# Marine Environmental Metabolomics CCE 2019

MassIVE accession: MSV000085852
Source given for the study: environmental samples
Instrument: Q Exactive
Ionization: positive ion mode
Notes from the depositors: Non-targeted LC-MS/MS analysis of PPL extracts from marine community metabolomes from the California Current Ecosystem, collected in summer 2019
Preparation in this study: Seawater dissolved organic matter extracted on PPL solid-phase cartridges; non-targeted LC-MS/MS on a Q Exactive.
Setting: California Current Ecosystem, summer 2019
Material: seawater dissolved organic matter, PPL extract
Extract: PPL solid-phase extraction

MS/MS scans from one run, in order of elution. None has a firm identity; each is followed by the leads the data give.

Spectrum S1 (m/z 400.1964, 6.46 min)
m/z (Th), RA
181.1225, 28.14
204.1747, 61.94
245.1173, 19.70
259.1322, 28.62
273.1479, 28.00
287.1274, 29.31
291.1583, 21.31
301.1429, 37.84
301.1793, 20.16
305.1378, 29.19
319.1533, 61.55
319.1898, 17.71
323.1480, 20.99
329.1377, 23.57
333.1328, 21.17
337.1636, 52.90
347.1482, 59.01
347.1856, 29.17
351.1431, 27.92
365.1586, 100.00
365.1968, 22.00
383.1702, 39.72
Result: Composition C19H30NO8+; not identified further. A better scan would help confirm this.

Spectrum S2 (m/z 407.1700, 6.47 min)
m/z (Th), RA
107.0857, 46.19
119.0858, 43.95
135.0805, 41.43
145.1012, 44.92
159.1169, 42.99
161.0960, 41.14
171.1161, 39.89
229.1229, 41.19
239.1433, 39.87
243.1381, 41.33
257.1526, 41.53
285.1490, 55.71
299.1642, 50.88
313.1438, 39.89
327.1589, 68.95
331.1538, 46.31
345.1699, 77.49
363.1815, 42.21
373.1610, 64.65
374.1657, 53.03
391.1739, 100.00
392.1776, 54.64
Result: Ion C21H27O8+, likely [M+H]+ of C21H26O8; structure open.
Peak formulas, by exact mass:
- 107.0857: C8H11+
- 119.0858: C9H11+
- 135.0805: C9H11O+
- 159.1169: C12H15+
- 161.0960: C11H13O+
- 229.1229: C15H17O2+
- 239.1433: C17H19O+
- 243.1381: C16H19O2+
- 285.1490: C18H21O3+
- 299.1642: C19H23O3+
- 313.1438: C19H21O4+
- 345.1699: C20H25O5+
- 363.1815: C20H27O6+

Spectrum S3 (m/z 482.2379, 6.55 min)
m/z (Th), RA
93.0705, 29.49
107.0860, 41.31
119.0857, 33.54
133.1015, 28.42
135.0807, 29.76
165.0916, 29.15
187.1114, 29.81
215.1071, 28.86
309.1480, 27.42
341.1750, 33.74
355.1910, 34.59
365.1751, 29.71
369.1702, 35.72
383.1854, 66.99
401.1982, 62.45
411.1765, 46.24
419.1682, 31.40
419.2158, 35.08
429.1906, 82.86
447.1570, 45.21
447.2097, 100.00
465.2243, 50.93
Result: Composition C24H36NO9+; not identified further.
Peak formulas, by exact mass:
- 93.0705: C7H9+
- 107.0860: C8H11+
- 119.0857: C9H11+
- 135.0807: C9H11O+
- 165.0916: C10H13O2+
- 187.1114: C13H15O+
- 215.1071: C14H15O2+
- 341.1750: C21H25O4+
- 355.1910: C22H27O4+
- 365.1751: C23H25O4+
- 369.1702: C22H25O5+
- 383.1854: C23H27O5+
- 401.1982: C23H29O6+
- 419.2158: C19H33NO9+•
- 429.1906: C24H29O7+

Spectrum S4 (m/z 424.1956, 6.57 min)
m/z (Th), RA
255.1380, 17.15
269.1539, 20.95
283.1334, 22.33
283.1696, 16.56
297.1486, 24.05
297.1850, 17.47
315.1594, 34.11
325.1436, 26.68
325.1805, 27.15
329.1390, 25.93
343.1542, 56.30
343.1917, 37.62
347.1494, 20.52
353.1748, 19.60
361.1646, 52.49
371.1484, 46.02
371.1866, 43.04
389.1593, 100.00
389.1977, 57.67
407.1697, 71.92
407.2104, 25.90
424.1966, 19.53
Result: Ion C21H30NO8+, likely [M+NH4]+ of C21H26O8; structure open.
Peak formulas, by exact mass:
- 255.1380: C17H19O2+
- 269.1539: C18H21O2+
- 283.1334: C18H19O3+
- 283.1696: C19H23O2+
- 297.1486: C19H21O3+
- 297.1850: C20H25O2+
- 315.1594: C19H23O4+
- 325.1436: C20H21O4+
- 329.1390: C19H21O5+
- 343.1542: C20H23O5+
- 347.1494: C19H23O6+
- 361.1646: C20H25O6+
- 424.1966: C21H30NO8+ precursor

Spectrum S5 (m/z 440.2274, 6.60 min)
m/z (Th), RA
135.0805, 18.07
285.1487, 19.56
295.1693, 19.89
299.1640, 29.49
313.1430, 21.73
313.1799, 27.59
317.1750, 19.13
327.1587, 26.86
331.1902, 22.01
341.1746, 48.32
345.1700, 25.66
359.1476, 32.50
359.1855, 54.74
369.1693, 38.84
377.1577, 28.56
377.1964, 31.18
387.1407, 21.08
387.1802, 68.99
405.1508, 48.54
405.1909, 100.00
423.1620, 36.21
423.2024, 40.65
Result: Ion C22H34NO8+, likely [M+NH4]+ of C22H30O8; structure open.

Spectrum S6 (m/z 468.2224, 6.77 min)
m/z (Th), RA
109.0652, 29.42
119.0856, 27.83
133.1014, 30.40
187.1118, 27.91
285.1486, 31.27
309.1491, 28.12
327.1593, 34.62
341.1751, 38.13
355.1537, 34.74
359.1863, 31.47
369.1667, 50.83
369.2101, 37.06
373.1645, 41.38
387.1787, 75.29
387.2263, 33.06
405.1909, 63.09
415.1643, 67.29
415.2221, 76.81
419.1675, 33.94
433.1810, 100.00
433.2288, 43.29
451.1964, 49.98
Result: Composition C23H34NO9+; not identified further.
Peak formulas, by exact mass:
- 109.0652: C7H9O+
- 119.0856: C9H11+
- 187.1118: C13H15O+
- 285.1486: C18H21O3+
- 309.1491: C20H21O3+
- 327.1593: C20H23O4+
- 341.1751: C21H25O4+
- 359.1863: C21H27O5+
- 373.1645: C21H25O6+
- 405.1909: C22H29O7+
- 415.2221: C20H33NO8+•
- 451.1964: C23H31O9+

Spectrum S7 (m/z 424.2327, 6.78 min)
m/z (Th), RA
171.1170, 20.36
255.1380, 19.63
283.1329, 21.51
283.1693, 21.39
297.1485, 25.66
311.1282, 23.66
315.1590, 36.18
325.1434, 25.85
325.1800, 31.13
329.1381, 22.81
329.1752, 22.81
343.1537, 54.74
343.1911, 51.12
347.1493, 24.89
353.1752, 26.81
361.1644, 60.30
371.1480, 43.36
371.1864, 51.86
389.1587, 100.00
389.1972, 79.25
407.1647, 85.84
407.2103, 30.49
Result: Ion C22H34NO7+, likely [M+NH4]+ of C22H30O7; structure open.
Peak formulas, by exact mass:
- 171.1170: C13H15+
- 283.1693: C19H23O2+
- 297.1485: C19H21O3+
- 311.1282: C19H19O4+
- 315.1590: C19H23O4+
- 325.1434: C20H21O4+
- 325.1800: C21H25O3+
- 329.1752: C20H25O4+
- 343.1911: C21H27O4+
- 347.1493: C19H23O6+
- 353.1752: C22H25O4+
- 371.1864: C22H27O5+
- 389.1972: C22H29O6+

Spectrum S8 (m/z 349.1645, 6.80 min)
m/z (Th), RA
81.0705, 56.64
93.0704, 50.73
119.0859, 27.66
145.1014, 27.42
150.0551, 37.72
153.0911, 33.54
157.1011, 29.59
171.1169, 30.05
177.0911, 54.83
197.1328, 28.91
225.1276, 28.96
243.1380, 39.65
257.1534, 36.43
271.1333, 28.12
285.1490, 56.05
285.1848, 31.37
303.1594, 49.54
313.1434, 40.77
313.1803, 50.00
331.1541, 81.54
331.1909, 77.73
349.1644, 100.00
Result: Ion C19H25O6+, likely [M+H]+ of C19H24O6; structure open.
Peak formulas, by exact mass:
- 81.0705: C6H9+
- 93.0704: C7H9+
- 119.0859: C9H11+
- 153.0911: C9H13O2+
- 157.1011: C12H13+
- 171.1169: C13H15+
- 177.0911: C11H13O2+
- 197.1328: C15H17+
- 225.1276: C16H17O+
- 243.1380: C16H19O2+
- 257.1534: C17H21O2+
- 271.1333: C17H19O3+
- 285.1490: C18H21O3+
- 303.1594: C18H23O4+
- 313.1434: C19H21O4+
- 331.1541: C19H23O5+
- 349.1644: C19H25O6+ precursor

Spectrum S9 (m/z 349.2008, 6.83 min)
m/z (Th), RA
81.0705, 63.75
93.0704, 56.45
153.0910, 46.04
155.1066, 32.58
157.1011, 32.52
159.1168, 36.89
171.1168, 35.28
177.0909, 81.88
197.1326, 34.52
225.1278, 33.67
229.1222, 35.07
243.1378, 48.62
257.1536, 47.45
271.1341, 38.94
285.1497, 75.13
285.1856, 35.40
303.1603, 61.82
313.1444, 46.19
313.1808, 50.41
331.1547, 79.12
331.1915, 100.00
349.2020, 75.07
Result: Ion C20H29O5+, likely [M+H]+ of C20H28O5; structure open.
Peak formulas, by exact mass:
- 81.0705: C6H9+
- 93.0704: C7H9+
- 153.0910: C9H13O2+
- 155.1066: C9H15O2+
- 157.1011: C12H13+
- 159.1168: C12H15+
- 171.1168: C13H15+
- 177.0909: C11H13O2+
- 197.1326: C15H17+
- 229.1222: C15H17O2+
- 243.1378: C16H19O2+
- 257.1536: C17H21O2+
- 271.1341: C17H19O3+
- 285.1497: C18H21O3+
- 285.1856: C19H25O2+
- 303.1603: C18H23O4+
- 313.1808: C20H25O3+
- 331.1915: C20H27O4+
- 349.2020: C20H29O5+ precursor

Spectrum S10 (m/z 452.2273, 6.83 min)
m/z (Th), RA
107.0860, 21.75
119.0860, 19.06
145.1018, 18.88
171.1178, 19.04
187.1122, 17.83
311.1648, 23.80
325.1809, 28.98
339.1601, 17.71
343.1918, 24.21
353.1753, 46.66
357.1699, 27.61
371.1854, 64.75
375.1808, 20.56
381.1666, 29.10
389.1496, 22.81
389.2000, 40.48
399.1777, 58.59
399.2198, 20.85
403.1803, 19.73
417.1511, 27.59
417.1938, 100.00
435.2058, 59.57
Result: Ion C23H34NO8+, likely [M+NH4]+ of C23H30O8; structure open.
Peak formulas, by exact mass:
- 107.0860: C8H11+
- 119.0860: C9H11+
- 171.1178: C13H15+
- 187.1122: C13H15O+
- 311.1648: C20H23O3+
- 325.1809: C21H25O3+
- 339.1601: C21H23O4+
- 343.1918: C21H27O4+
- 353.1753: C22H25O4+
- 357.1699: C21H25O5+
- 371.1854: C22H27O5+
- 375.1808: C21H27O6+

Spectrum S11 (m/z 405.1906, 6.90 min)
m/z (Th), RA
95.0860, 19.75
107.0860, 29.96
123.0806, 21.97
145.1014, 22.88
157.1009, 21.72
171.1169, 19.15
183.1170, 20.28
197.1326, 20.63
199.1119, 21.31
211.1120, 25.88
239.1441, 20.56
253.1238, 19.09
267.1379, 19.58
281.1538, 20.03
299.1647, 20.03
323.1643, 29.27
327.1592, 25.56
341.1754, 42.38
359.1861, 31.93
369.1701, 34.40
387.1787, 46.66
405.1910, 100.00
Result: Ion C22H29O7+, likely [M+H]+ of C22H28O7; structure open.
Peak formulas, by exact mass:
- 95.0860: C7H11+
- 107.0860: C8H11+
- 123.0806: C8H11O+
- 157.1009: C12H13+
- 171.1169: C13H15+
- 183.1170: C14H15+
- 197.1326: C15H17+
- 199.1119: C14H15O+
- 211.1120: C15H15O+
- 239.1441: C17H19O+
- 253.1238: C17H17O2+
- 267.1379: C18H19O2+
- 281.1538: C19H21O2+
- 299.1647: C19H23O3+
- 323.1643: C21H23O3+
- 327.1592: C20H23O4+
- 341.1754: C21H25O4+
- 359.1861: C21H27O5+
- 369.1701: C22H25O5+
- 405.1910: C22H29O7+ precursor

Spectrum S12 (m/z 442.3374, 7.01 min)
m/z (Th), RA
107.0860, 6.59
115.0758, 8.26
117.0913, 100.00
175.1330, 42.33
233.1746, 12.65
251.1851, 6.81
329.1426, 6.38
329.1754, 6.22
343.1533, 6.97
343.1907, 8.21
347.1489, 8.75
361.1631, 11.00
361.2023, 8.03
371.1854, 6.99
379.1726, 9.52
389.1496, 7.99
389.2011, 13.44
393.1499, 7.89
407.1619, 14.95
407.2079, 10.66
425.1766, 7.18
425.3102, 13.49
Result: [M+NH4]+ of C21H44O8; best candidate, uncertain: PPG (7), CC(O)COC(C)COC(C)COC(C)COC(C)COC(C)COC(C)CO. A better scan would help confirm this.
Peak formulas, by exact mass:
- 107.0860: C8H11+
- 115.0758: C6H11O2+
- 117.0913: C6H13O2+
- 175.1330: C9H19O3+
- 233.1746: C12H25O4+
- 251.1851: C12H27O5+
Ranked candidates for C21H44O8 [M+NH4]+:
- 59% PPG (7), CC(O)COC(C)COC(C)COC(C)COC(C)COC(C)COC(C)CO
- 41% other

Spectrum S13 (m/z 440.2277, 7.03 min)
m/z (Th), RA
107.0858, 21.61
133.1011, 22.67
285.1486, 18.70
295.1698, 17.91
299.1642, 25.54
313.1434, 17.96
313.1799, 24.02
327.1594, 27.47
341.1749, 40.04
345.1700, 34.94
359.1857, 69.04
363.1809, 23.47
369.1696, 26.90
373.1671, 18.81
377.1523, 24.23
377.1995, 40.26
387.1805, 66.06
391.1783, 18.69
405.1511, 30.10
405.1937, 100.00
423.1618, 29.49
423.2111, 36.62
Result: Ion C22H34NO8+, likely [M+NH4]+ of C22H30O8; structure open.
Peak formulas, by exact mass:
- 107.0858: C8H11+
- 295.1698: C20H23O2+
- 299.1642: C19H23O3+
- 313.1434: C19H21O4+
- 313.1799: C20H25O3+
- 327.1594: C20H23O4+
- 341.1749: C21H25O4+
- 345.1700: C20H25O5+
- 359.1857: C21H27O5+
- 363.1809: C20H27O6+
- 369.1696: C22H25O5+
- 387.1805: C22H27O6+

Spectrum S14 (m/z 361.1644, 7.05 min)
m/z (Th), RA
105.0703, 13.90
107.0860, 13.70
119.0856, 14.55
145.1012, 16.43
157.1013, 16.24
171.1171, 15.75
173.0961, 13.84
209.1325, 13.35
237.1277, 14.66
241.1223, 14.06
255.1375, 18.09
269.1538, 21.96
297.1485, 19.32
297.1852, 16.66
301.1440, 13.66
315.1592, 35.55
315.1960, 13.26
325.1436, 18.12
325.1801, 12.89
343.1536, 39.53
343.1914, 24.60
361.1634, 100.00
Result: Losses from the precursor: 2 H2O to 325.1436, CH2O2 to 315.1592, C2H4O2 to 301.1440, CH2O2 + H2O to 297.1485. Small ions: 171.1171 C13H15+, 157.1013 C12H13+, 119.0856 C9H11+, 107.0860 C8H11+, 105.0703 C8H9+.

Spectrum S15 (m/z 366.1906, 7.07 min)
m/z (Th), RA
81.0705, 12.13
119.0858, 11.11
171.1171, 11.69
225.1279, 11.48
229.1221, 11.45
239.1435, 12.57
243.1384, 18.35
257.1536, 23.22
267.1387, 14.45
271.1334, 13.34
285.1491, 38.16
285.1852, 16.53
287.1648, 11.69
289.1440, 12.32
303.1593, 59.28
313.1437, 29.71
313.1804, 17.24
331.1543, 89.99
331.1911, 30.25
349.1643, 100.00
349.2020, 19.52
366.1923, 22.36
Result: Ion C19H28NO6+, likely [M+NH4]+ of C19H24O6; structure open.
Peak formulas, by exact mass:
- 81.0705: C6H9+
- 119.0858: C9H11+
- 171.1171: C13H15+
- 225.1279: C16H17O+
- 229.1221: C15H17O2+
- 239.1435: C17H19O+
- 243.1384: C16H19O2+
- 257.1536: C17H21O2+
- 267.1387: C18H19O2+
- 271.1334: C17H19O3+
- 285.1491: C18H21O3+
- 287.1648: C18H23O3+
- 289.1440: C17H21O4+
- 303.1593: C18H23O4+
- 313.1437: C19H21O4+
- 331.1543: C19H23O5+
- 366.1923: C19H28NO6+ precursor

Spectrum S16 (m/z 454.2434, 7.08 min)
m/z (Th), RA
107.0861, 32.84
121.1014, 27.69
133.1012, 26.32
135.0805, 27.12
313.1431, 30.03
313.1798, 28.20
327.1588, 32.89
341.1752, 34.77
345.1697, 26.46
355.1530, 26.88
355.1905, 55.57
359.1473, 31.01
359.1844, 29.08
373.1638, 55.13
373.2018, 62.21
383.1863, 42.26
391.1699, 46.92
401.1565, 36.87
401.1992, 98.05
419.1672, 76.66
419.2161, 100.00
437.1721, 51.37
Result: Ion C23H36NO8+, likely [M+NH4]+ of C23H32O8; structure open.

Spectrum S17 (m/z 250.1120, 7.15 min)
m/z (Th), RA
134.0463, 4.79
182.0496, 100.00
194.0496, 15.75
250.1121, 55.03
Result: [M+H]+ of C11H15N5S; best candidate, uncertain: N-(3-methylbut-2-enyl)-2-methylsulfanyl-7H-purin-6-amine, CSc1nc(NCC=C(C)C)c2[nH]cnc2n1.
Peak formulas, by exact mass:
- 134.0463: C5H4N5+
- 182.0496: C6H8N5S+
- 194.0496: C7H8N5S+
- 250.1121: C11H16N5S+ precursor
Ranked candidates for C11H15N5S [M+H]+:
- 61% N-(3-methylbut-2-enyl)-2-methylsulfanyl-7H-purin-6-amine, CSc1nc(NCC=C(C)C)c2[nH]cnc2n1
- 39% other

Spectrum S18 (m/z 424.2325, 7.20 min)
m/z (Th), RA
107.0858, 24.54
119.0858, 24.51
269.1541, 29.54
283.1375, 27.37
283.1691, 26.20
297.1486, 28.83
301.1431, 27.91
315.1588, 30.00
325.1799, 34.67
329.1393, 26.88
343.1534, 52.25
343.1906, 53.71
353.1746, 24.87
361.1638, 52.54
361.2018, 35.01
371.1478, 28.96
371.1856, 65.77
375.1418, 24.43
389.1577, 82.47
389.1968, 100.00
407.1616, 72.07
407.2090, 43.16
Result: Ion C22H34NO7+, likely [M+NH4]+ of C22H30O7; structure open.

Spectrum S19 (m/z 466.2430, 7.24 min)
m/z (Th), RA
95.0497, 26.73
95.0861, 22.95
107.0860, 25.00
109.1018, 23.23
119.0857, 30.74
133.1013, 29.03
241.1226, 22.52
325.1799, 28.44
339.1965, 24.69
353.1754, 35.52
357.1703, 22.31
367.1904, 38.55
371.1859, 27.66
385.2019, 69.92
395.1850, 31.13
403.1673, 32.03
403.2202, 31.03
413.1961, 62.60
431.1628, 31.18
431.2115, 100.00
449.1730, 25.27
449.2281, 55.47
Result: Composition C24H36NO8+; not identified further.
Peak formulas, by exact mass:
- 95.0497: C6H7O+
- 95.0861: C7H11+
- 107.0860: C8H11+
- 109.1018: C8H13+
- 119.0857: C9H11+
- 241.1226: C16H17O2+
- 325.1799: C21H25O3+
- 339.1965: C22H27O3+
- 353.1754: C22H25O4+
- 357.1703: C21H25O5+
- 367.1904: C23H27O4+
- 371.1859: C22H27O5+
- 385.2019: C23H29O5+
- 403.2202: C19H33NO8+•
- 413.1961: C24H29O6+

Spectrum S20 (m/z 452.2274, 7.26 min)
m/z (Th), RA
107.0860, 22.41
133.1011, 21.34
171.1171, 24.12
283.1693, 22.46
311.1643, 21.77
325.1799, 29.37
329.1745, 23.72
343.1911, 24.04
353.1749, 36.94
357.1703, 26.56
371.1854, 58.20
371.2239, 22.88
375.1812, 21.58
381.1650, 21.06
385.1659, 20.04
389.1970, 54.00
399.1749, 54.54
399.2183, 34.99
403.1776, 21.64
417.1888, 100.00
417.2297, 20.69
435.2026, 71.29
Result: Ion C23H34NO8+, likely [M+NH4]+ of C23H30O8; structure open.
Peak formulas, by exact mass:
- 107.0860: C8H11+
- 171.1171: C13H15+
- 283.1693: C19H23O2+
- 311.1643: C20H23O3+
- 325.1799: C21H25O3+
- 343.1911: C21H27O4+
- 353.1749: C22H25O4+
- 357.1703: C21H25O5+
- 371.1854: C22H27O5+
- 375.1812: C21H27O6+
- 385.1659: C22H25O6+
- 389.1970: C22H29O6+
- 403.1776: C22H27O7+
- 435.2026: C23H31O8+

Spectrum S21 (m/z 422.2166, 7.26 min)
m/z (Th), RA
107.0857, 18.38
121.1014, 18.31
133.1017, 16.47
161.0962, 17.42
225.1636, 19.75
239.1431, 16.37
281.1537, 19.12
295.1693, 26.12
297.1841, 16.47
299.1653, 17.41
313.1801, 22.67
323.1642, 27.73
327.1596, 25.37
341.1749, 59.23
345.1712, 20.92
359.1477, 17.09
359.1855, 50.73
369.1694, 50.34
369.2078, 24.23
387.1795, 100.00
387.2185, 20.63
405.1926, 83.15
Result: Ion C22H32NO7+, likely [M+NH4]+ of C22H28O7; structure open.
Peak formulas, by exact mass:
- 107.0857: C8H11+
- 121.1014: C9H13+
- 161.0962: C11H13O+
- 225.1636: C17H21+
- 239.1431: C17H19O+
- 281.1537: C19H21O2+
- 295.1693: C20H23O2+
- 299.1653: C19H23O3+
- 313.1801: C20H25O3+
- 323.1642: C21H23O3+
- 327.1596: C20H23O4+
- 341.1749: C21H25O4+
- 345.1712: C20H25O5+
- 359.1855: C21H27O5+
- 405.1926: C22H29O7+

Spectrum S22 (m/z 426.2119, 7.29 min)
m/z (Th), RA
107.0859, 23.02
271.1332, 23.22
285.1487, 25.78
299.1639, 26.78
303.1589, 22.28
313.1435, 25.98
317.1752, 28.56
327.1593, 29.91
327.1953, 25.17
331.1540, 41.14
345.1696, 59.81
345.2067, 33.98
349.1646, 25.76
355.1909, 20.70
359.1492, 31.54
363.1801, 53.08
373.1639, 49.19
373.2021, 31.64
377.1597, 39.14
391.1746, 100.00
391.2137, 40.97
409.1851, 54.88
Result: Ion C21H32NO8+, likely [M+NH4]+ of C21H28O8; structure open.
Peak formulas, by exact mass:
- 107.0859: C8H11+
- 285.1487: C18H21O3+
- 313.1435: C19H21O4+
- 317.1752: C19H25O4+
- 327.1593: C20H23O4+
- 331.1540: C19H23O5+
- 345.1696: C20H25O5+
- 349.1646: C19H25O6+
- 359.1492: C20H23O6+
- 377.1597: C20H25O7+
